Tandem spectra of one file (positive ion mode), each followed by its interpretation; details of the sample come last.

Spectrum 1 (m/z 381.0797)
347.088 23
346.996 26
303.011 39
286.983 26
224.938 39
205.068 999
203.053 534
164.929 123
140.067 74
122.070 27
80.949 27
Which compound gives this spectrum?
Best ion formula, uncertain: C15H18NaO10+. This scan alone may not settle the call. RT = 0.2 min

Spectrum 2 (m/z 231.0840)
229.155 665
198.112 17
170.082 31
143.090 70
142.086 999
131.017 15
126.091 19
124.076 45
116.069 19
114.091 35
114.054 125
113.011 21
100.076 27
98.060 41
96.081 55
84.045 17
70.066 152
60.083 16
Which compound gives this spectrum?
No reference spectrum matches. Formula: undetermined. Small ions: 114.054 C5H8NO2+, 96.081 C6H10N+. RT = 0.3 min

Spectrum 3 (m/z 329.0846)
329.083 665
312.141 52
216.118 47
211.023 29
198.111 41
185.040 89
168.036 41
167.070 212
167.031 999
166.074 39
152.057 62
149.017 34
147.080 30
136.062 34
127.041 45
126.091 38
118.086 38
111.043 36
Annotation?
Likely formula C12H18O9 ([M+Na]+, ion C12H18NaO9+). Estimated probability 0.77. RT = 0.4 min.
Assigned peaks: 329.083 precursor | 167.070 C9H11O3+ (loss of C3H7NaO6) | 167.031 C6H8NaO4+ (loss of C6H10O5)
Possible structures for C12H18O9 [M+Na]+ (probability): 4% CC1=C(OC2OC(CO)C(O)C(O)C2O)C(=O)C(O)CO1 (in silico) | 3% CC1OC(CO)=C(OC2OC(CO)C(O)C(O)C2O)C1=O | 3% Penicitriketo, CC(=O)C1(O)C=C(OC2OC(CO)C(O)C(O)C2O)CO1 | 90% not listed

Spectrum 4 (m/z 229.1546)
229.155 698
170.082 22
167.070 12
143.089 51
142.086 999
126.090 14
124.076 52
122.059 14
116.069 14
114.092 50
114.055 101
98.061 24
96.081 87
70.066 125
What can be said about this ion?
[M]+ of C11H21N2O3; best candidate, uncertain: Tmap, CC(C(=O)N1CCCC1C(=O)[O-])[N+](C)(C)C. Estimated probability 0.69. RT = 0.4 min.
Assigned peaks: 229.155 precursor | 142.086 C7H12NO2+ (loss of C4H9NO) | 124.076 C7H10NO+ (loss of C4H11NO2) | 114.092 C6H12NO+ (loss of C5H9NO2) | 114.055 C5H8NO2+ (loss of C6H13NO) | 96.081 C6H10N+ (loss of C5H11NO3)
Possible structures (probability): 69% Tmap, CC(C(=O)N1CCCC1C(=O)[O-])[N+](C)(C)C as [M]+ | 3% C[N+](C)(C)CCC(=O)N1CCCC1C(=O)O as [M]+ (in silico) | 28% not listed

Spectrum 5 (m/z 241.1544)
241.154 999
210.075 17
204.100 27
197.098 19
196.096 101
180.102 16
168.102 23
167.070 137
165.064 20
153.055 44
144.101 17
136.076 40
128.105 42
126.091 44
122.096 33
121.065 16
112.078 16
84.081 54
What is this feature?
Best ion formula, uncertain: C12H21N2O3+. Estimated probability 0.71. RT = 0.4 min.
Assigned peaks: 241.154 precursor | 196.096 C10H14NO3+ (loss of C2H7N) | 180.102 C10H14NO2+ (loss of C2H7NO) | 168.102 C9H14NO2+ (loss of C3H7NO) | 167.070 C9H11O3+ (loss of C3H10N2) | 153.055 C8H9O3+ (loss of C4H12N2) | 144.101 C7H14NO2+ (loss of C5H7NO) | 136.076 C8H10NO+ (loss of C4H11NO2) | 126.091 C7H12NO+ (loss of C5H9NO2) | 122.096 C8H12N+ (loss of C4H9NO3) | 121.065 C8H9O+ (loss of C4H12N2O2) | 84.081 C5H10N+ (loss of C7H11NO3)

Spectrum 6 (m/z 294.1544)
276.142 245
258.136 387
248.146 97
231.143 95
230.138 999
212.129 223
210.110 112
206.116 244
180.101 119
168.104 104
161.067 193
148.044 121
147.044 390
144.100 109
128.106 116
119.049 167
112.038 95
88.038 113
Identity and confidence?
Likely formula C12H23NO7 ([M+H]+, ion C12H24NO7+). Estimated probability 0.81. RT = 0.4 min.
Assigned peaks: 276.142 C12H22NO6+ (loss of H2O) | 230.138 C11H20NO4+ (loss of CH2O2 + H2O) | 180.101 C10H14NO2+ (loss of C2H10O5) | 147.044 C9H7O2+ (loss of C3H17NO5) | 128.106 C7H14NO+ (loss of C5H10O6) | 119.049 C8H7O+ (loss of C4H17NO6) | 112.038 C5H6NO2+ (loss of C7H18O5)

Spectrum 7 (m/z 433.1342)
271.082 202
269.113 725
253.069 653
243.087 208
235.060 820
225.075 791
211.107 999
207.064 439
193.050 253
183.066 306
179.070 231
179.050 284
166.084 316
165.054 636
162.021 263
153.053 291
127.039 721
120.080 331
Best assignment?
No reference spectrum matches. Formula: undetermined. Precursor loses C6H10O5 to 271.082, C6H12O6 to 253.069. Small ions: 127.039 C6H7O3+. RT = 0.5 min

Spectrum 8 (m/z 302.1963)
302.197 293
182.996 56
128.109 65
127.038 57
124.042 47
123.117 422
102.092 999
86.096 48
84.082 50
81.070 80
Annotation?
[M+H]+ of C15H27NO5; best candidate, uncertain: CC1(C)CC(OC(=O)CCC(=O)O)CC(C)(C)N1CCO. Estimated probability 0.64. RT = 0.9 min.
Assigned peaks: 302.197 precursor | 127.038 C6H7O3+ (loss of C9H21NO2) | 123.117 C9H15+ (loss of C6H13NO5) | 102.092 C5H12NO+ | 86.096 C5H12N+ | 84.082 C5H10N+ | 81.070 C6H9+
Possible structures for C15H27NO5 [M+H]+ (probability): 64% CC1(C)CC(OC(=O)CCC(=O)O)CC(C)(C)N1CCO | 5% CC1(C)CC(O)CC(C)(C)N1CCOC(=O)CCC(=O)O | 4% CCON1C(C)(C)CC(OC(=O)CCC(=O)O)CC1(C)C | 3% CC(O)N1C(C)(C)CC(OC(=O)CCC(=O)O)CC1(C)C | 24% not listed

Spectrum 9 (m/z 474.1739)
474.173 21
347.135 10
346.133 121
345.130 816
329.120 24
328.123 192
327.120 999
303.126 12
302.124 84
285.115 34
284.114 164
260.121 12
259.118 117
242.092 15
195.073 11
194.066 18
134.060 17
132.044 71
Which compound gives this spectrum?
[M+H]+ of C20H23N7O7, probably Folinic acid, Nc1nc(=O)c2c([nH]1)NCC(CNc1ccc(C(=O)NC(CCC(=O)O)C(=O)O)cc1)N2C=O. Estimated probability 0.75. RT = 1.1 min.
Assigned peaks: 474.173 precursor | 345.130 C15H17N6O4+ (loss of C5H7NO3) | 132.044 C8H6NO+
Possible structures for C20H23N7O7 [M+H]+ (probability): 75% Folinic acid, Nc1nc(=O)c2c([nH]1)NCC(CNc1ccc(C(=O)NC(CCC(=O)O)C(=O)O)cc1)N2C=O | 5% CN1C(=O)c2nc(N)nc(=O)n2CC1CNc1ccc(C(=O)NC(CCC(=O)O)C(=O)O)cc1 | 3% 10-Formyltetrahydrofolate, Nc1nc2c(c(=O)[nH]1)NC(CN(C=O)c1ccc(C(=O)NC(CCC(=O)O)C(=O)O)cc1)CN2 | 17% not listed

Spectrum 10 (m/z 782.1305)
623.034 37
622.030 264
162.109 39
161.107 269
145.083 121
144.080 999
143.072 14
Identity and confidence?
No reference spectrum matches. Formula: undetermined. Small ions: 161.107 C10H13N2+, 144.080 C10H10N+. RT = 1.3 min

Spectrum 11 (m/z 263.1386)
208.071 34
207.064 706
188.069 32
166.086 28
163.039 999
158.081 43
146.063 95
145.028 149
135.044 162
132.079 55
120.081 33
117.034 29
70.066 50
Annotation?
Reads as calcium adduct ion (CaC10H25NO4+). Estimated probability 0.52. RT = 1.4 min

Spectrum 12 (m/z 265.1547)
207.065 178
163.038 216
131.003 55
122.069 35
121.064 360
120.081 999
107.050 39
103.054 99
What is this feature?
Likely formula C14H20N2O3 ([M+H]+, ion C14H21N2O3+). Estimated probability 0.85. RT = 1.8 min.
Assigned peaks: 163.038 C9H7O3+ (loss of C5H14N2) | 121.064 C8H9O+ (loss of C6H12N2O2) | 103.054 C8H7+ (loss of C6H14N2O3)
Possible structures for C14H20N2O3 [M+H]+ (probability): 9% Phenylalanylvaline, CC(C)C(NC(=O)C(N)Cc1ccccc1)C(=O)O | 4% methyl (2S)-3-phenyl-2-(propylcarbamoylamino)propanoate, CCCNC(=O)NC(Cc1ccccc1)C(=O)OC | 87% not listed

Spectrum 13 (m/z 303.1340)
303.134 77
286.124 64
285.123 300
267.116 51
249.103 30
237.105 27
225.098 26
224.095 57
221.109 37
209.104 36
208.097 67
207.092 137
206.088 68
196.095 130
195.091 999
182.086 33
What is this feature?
[M+H]+ of C16H18N2O4; best candidate, uncertain: Aspergillspin B, OCC(O)C(O)CC(O)c1nccc2c1[nH]c1ccccc12. Estimated probability 0.63. RT = 2.5 min.
Assigned peaks: 303.134 precursor | 285.123 C16H17N2O3+ (loss of H2O) | 207.092 C14H11N2+ (loss of C2H8O4) | 195.091 C13H11N2+ (loss of C3H8O4)
Possible structures for C16H18N2O4 [M+H]+ (probability): 63% Aspergillspin B, OCC(O)C(O)CC(O)c1nccc2c1[nH]c1ccccc12 | 37% not listed

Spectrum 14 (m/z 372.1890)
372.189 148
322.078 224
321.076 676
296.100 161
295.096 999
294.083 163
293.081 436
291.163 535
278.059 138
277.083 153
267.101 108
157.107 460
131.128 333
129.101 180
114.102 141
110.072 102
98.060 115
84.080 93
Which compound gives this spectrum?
Best ion formula, uncertain: C18H27N3NaO4+. Another ion of the same compound would help confirm this. Some main peaks are unassigned, so the spectrum may be mixed. RT = 3.2 min

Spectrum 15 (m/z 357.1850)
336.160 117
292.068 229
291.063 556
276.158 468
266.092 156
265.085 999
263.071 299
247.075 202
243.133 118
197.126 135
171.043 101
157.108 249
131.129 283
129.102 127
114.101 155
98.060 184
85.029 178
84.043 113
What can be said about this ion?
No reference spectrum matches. Formula: undetermined. Small ions: 157.108 C6H13N4O+, 131.129 C5H15N4+, 85.029 C4H5O2+, 84.043 C4H6NO+. RT = 3.2 min

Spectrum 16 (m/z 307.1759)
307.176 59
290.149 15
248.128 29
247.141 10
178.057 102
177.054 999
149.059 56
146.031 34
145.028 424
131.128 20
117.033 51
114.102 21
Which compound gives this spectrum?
Likely formula C15H22N4O3 ([M+H]+, ion C15H23N4O3+). Likely class: Cinnamic acids and derivatives. Estimated probability 0.98. RT = 3.2 min.
Assigned peaks: 307.176 precursor | 177.054 C10H9O3+ (loss of C5H14N4) | 149.059 C9H9O2+ (loss of C6H14N4O) | 145.028 C9H5O2+ (loss of C6H18N4O) | 117.033 C8H5O+ (loss of C7H18N4O2)
Possible structures for C15H22N4O3 [M+H]+ (probability): 30% Feruloyl agmatine, COc1cc(C=CC(=O)NCCCCNC(=N)N)ccc1O | 70% not listed

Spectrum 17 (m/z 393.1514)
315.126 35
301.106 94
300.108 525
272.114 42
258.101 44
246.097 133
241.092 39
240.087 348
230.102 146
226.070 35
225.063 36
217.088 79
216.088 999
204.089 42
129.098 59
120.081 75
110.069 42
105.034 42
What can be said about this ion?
[M+H]+ of C16H20N6O6; best candidate, uncertain: COC(=O)NC(C(=O)OC)C(O)Cc1c(C)nc2n(C)c3nc[nH]c3c(=O)n12. Likely class: Carboxylic acids and derivatives. Estimated probability 0.64. RT = 3.3 min.
Assigned peaks: 300.108 C14H14N5O3+ (loss of C2H7NO3) | 272.114 C13H14N5O2+ (loss of C3H7NO4) | 216.088 C10H10N5O+ (loss of C6H11NO5) | 105.034 C7H5O+
Possible structures for C16H20N6O6 [M+H]+ (probability): 64% COC(=O)NC(C(=O)OC)C(O)Cc1c(C)nc2n(C)c3nc[nH]c3c(=O)n12 | 3% COC(=O)NC(CC(O)c1c(C)nc2n(C)c3nc[nH]c3c(=O)n12)C(=O)OC (in silico) | 33% not listed

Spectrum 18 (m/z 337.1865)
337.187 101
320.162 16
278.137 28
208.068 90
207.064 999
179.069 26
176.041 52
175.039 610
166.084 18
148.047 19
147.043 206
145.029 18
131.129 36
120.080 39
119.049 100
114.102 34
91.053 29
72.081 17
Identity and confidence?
[M+H]+ of C16H24N4O4; best candidate, uncertain: Sinapoylagmatine, COc1cc(C=CC(=O)NCCCCN=C(N)N)cc(OC)c1O. Estimated probability 0.55. RT = 3.3 min.
Assigned peaks: 337.187 precursor | 207.064 C11H11O4+ (loss of C5H14N4) | 175.039 C10H7O3+ (loss of C6H18N4O) | 147.043 C9H7O2+ (loss of C7H18N4O2) | 119.049 C8H7O+
Possible structures for C16H24N4O4 [M+H]+ (probability): 55% Sinapoylagmatine, COc1cc(C=CC(=O)NCCCCN=C(N)N)cc(OC)c1O | 45% not listed

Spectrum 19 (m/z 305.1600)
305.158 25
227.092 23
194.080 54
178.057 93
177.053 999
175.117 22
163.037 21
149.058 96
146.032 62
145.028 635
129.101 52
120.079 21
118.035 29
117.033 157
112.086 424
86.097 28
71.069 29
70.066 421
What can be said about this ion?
Likely formula C15H20N4O3 ([M+H]+, ion C15H21N4O3+). Estimated probability 0.80. RT = 3.6 min.
Assigned peaks: 305.158 precursor | 177.053 C10H9O3+ (loss of C5H12N4) | 145.028 C9H5O2+ (loss of C6H16N4O) | 129.101 C6H13N2O+ (loss of C9H8N2O2) | 117.033 C8H5O+ (loss of C7H16N4O2) | 112.086 C5H10N3+ (loss of C10H11NO3)
Possible structures for C15H20N4O3 [M+H]+ (probability): 17% COc1cc(C=CC(=O)NC2CCCN2C(=N)N)ccc1O (in silico) | 6% COc1ccc(C=CC(=O)NC2CCCN2C(=N)N)cc1O | 77% not listed

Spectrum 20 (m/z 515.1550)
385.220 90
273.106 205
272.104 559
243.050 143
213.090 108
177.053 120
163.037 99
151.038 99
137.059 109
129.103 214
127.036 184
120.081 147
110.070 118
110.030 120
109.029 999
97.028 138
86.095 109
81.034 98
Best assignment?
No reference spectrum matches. Formula: undetermined. Small ions: 129.103 C6H13N2O+, 109.029 C6H5O2+, 86.095 C5H12N+. RT = 3.9 min

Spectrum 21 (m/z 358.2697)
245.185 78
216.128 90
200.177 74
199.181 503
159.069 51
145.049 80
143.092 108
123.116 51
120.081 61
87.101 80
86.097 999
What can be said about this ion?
Likely formula C18H35N3O4 ([M+H]+, ion C18H36N3O4+). Estimated probability 0.94. RT = 4.0 min.
Assigned peaks: 245.185 C12H25N2O3+ (loss of C6H11NO) | 199.181 C11H23N2O+ (loss of C7H13NO3) | 145.049 C6H9O4+ | 123.116 C9H15+ | 86.097 C5H12N+
Possible structures for C18H35N3O4 [M+H]+ (probability): 15% Leu-leu-leu, CC(C)CC(N)C(=O)NC(CC(C)C)C(=O)NC(CC(C)C)C(=O)O | 4% Ile-Ile-Ile, CCC(C)C(N)C(=O)NC(C(=O)NC(C(=O)O)C(C)CC)C(C)CC | 81% not listed

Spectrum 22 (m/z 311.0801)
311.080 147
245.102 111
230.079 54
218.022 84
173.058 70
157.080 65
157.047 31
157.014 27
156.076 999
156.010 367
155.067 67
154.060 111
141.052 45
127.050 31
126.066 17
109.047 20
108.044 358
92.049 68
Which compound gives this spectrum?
[M+H]+ of C12H14N4O4S, probably Sulfadimethoxine, COc1cc(NS(=O)(=O)c2ccc(N)cc2)nc(OC)n1. Estimated probability 0.79. RT = 4.4 min.
Assigned peaks: 311.080 precursor | 245.102 C12H13N4O2+ (loss of H2O2S) | 218.022 C6H8N3O4S+ from *S(=O)(=O)Nc1cc(OC)nc(OC)n1 | 156.076 C6H10N3O2+ from *Nc1cc(OC)nc(OC)n1 | 156.010 C6H6NO2S+ from *S(=O)(=O)c1ccc(N)cc1 | 108.044 C6H6NO+ | 92.049 C6H6N+ from *c1ccc(N)cc1
Possible structures for C12H14N4O4S [M+H]+ (probability): 79% Sulfadimethoxine, COc1cc(NS(=O)(=O)c2ccc(N)cc2)nc(OC)n1 | 9% sulphamoprine, COc1cc(OC)nc(NS(=O)(=O)c2ccc(N)cc2)n1 | 5% Sulfadoxine, COc1ncnc(NS(=O)(=O)c2ccc(N)cc2)c1OC | 7% not listed

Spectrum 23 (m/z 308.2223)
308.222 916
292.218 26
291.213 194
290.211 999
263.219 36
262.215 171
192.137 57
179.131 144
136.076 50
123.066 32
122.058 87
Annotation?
Likely formula C18H29NO3 ([M+H]+, ion C18H30NO3+). This scan alone may not settle the call. Estimated probability 0.89. RT = 4.7 min.
Assigned peaks: 308.222 precursor | 290.211 C18H28NO2+ (loss of H2O) | 262.215 C17H28NO+ (loss of CH2O2) | 136.076 C8H10NO+ (loss of C10H20O2)
Possible structures for C18H29NO3 [M+H]+ (probability): 6% CCCCCc1nc(CCCCCCCC(=O)O)ccc1O (in silico) | 4% 1-hydroxy-12-(5-hydroxy-6-methylpyridin-2-yl)dodecan-6-one, Cc1nc(CCCCCCC(=O)CCCCCO)ccc1O | 90% not listed

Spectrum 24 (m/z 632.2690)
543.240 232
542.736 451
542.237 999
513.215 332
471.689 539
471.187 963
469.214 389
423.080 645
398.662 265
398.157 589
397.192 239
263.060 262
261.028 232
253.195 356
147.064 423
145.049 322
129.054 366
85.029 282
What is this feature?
Best ion formula, uncertain: C32H42NO12+. Another ion of the same compound would help confirm this. Estimated probability 0.61. RT = 4.9 min.
Assigned peaks: 542.237 C29H36NO9+ (loss of C3H6O3) | 513.215 C31H31NO6+• | 471.187 C22H31O11+ (loss of C10H11NO) | 423.080 C18H17NO11+• | 398.157 C22H24NO6+ | 263.060 C6H15O11+ | 253.195 C19H25+ | 145.049 C6H9O4+ | 129.054 C6H9O3+ | 85.029 C4H5O2+

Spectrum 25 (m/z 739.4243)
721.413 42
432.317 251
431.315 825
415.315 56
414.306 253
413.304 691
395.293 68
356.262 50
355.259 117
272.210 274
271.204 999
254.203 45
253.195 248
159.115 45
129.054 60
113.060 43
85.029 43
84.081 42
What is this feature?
Tentatively CC1OC(OC2C(OC3CCC4(C)C(=CCC5C4CCC4(C)C5CC5OC6(CCC(CO)CO6)C(C)C54)C3)OC(CO)C(O)C2O)C(O)C(O)C1O or a related isomer (C39H62O13, [M+H]+). Estimated probability 0.52. RT = 4.9 min.
Assigned peaks: 721.413 C39H61O12+ (loss of H2O) | 431.315 C27H43O4+ | 413.304 C27H41O3+ | 395.293 C27H39O2+ | 271.204 C19H27O+ | 253.195 C19H25+ | 129.054 C6H9O3+ | 113.060 C6H9O2+ | 85.029 C4H5O2+

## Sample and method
Source given for the study: food metagenome
Acquired on: maXis
Extract: ethanol-water
Method: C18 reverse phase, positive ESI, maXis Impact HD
Material: food
Project: GFOP - Food - Plate1-26;28
Repository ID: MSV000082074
